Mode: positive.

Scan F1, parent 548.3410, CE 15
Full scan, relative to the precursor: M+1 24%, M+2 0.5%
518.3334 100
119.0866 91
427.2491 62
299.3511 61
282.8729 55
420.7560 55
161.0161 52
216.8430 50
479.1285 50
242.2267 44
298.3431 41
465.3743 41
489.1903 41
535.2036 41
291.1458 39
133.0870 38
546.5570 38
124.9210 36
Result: Precursor loses CH2O to 518.3334. Low-mass fragments fit 119.0866 C9H11+. No confident formula. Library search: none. Elutes at 629 s.

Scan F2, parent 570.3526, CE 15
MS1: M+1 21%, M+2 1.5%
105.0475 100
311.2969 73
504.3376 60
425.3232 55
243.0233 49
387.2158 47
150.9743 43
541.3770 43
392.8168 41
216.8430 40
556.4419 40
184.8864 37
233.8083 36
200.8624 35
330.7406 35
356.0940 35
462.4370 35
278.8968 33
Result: Formula candidates: C30H53NO7P+ (score 0.09, explains 49%). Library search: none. Elutes at 630 s.

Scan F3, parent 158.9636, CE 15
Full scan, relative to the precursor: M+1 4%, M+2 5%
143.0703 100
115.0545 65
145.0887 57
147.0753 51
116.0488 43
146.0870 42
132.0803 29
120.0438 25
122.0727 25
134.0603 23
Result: No confident formula. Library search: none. Elutes at 750 s.

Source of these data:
Acquired on: Waters SYNAPT G2-S
